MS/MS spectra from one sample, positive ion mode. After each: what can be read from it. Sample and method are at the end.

{"Spectrum": 1, "ChargeState": "1+", "Pepmass": 464.3890, "mz": [67.0545, 68.9941, 69.0703, 81.0700, 91.8913, 93.0701, 95.0855, 133.1013, 312.2325, 315.2297, 326.2476, 327.2531, 352.2644, 380.2952, 381.2401, 381.2979, 393.9201, 464.3888], "intensity": [2, 2, 5, 5, 3, 2, 4, 2, 15, 4, 9, 2, 7, 17, 2, 9, 2, 100], "label": ["C5H7+", "", "C5H9+", "C6H9+", "", "C7H9+", "C7H11+", "C10H13+", "C21H30NO+ loss of C11H20", "", "C22H32NO+ loss of C10H18", "", "C24H34NO+ loss of C8H16", "C26H38NO+ loss of C6H12", "", "", "", "C32H50NO+ (precursor)"]}
Assignment: Ion formula probably C32H50NO+. RT 5.7 min.

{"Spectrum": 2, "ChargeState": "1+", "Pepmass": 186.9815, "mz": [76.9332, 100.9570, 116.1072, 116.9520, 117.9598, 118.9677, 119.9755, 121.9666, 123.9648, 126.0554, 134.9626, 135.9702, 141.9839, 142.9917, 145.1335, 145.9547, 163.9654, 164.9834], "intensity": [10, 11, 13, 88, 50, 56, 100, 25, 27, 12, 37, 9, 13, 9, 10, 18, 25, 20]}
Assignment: Reads as inorganic or metal-containing ion. RT 5.7 min.

{"Spectrum": 3, "ChargeState": "1+", "Pepmass": 478.3540, "mz": [81.0700, 90.9767, 91.8898, 91.8923, 93.0699, 95.0855, 135.1173, 153.8844, 163.9447, 165.0912, 166.0952, 185.8160, 201.1279, 203.1068, 205.1227, 339.3752, 343.2221, 415.2877], "intensity": [7, 12, 10, 10, 6, 12, 10, 5, 5, 100, 7, 5, 6, 5, 15, 6, 9, 11], "label": ["C6H9+", "", "", "", "C7H9+", "C7H11+", "C10H15+", "", "", "C10H13O2+", "", "", "C14H17O+", "C13H15O2+", "C13H17O2+", "", "", ""]}
Assignment: Likely formula C28H44O5 ([M+NH4]+, ion C28H48NO5+). RT 5.7 min.

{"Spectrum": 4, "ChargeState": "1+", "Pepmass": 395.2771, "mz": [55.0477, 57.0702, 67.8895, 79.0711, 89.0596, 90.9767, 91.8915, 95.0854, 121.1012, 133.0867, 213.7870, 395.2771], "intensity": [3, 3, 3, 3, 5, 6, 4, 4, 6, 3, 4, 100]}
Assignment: Ion formula probably C21H40NaO5+. Another ion of the same compound would help confirm this. RT 5.6 min.

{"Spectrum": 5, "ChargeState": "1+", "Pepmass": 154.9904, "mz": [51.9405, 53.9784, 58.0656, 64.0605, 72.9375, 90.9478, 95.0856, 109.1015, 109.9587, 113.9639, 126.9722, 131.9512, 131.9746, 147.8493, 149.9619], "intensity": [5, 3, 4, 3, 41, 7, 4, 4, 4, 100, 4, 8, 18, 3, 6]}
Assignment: Reads as inorganic or metal-containing ion. RT 5.7 min.

{"Spectrum": 6, "ChargeState": "1+", "Pepmass": 415.2848, "mz": [64.9778, 80.9481, 81.0702, 90.9768, 91.8903, 95.0857, 111.0443, 119.0858, 129.0553, 135.0807, 149.0959, 158.9642, 165.0913, 177.0916, 203.1073, 205.1227, 220.9350, 415.2842], "intensity": [15, 11, 8, 37, 9, 8, 10, 100, 7, 11, 7, 10, 93, 12, 14, 23, 9, 11], "label": ["", "", "C6H9+", "", "", "C7H11+", "C6H7O2+", "C9H11+", "C6H9O3+", "C9H11O+", "C10H13O+", "", "C10H13O2+", "C11H13O2+", "C13H15O2+", "C13H17O2+", "", "C26H39O4+ (precursor)"]}
Assignment: Likely formula C26H38O4 ([M+H]+, ion C26H39O4+). RT 5.7 min.
Structure candidates for C26H38O4 [M+H]+, most likely first: 11'-Carboxy-alpha-tocotrienol, CC(=CCCC1(C)CCc2c(C)c(O)c(C)c(C)c2O1)CCC=C(C)CCC(=O)O: 49%; other: 51%

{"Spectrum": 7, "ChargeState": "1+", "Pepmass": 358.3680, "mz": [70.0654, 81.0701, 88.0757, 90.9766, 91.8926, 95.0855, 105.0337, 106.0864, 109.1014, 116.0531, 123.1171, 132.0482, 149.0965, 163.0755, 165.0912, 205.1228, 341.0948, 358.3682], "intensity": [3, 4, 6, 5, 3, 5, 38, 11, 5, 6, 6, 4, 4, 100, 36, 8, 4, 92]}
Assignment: Composition C22H48NO2+; not identified further. This scan alone may not settle the call. RT 5.6 min.

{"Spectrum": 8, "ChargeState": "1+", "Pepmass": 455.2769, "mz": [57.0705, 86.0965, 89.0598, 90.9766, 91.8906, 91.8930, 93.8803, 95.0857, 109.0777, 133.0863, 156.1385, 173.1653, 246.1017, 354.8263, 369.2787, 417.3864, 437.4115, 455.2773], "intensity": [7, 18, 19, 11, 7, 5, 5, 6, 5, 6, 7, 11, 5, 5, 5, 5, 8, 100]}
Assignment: Low-mass fragments fit 173.1653 C9H21N2O+, 156.1385 C9H18NO+, 133.0863 C6H13O3+, 95.0857 C7H11+, 89.0598 C4H9O2+, 86.0965 C5H12N+, 57.0705 C4H9+. Often a marker: 133.0863 (polyethylene glycol unit), 89.0598 (polyethylene glycol unit), 86.0965 (leucine or isoleucine immonium); isomers are possible. Formula: undetermined. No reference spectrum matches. RT 5.7 min.

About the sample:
Sample origin: Homo sapiens
Acquired on: Q Exactive
Study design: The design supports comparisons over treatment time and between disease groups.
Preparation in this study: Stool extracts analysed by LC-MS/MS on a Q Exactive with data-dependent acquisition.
Clinical group: Crohn's disease
Time: week 6
Material: feces
Project: Untargeted Metabolomics Samples UCSD
Repository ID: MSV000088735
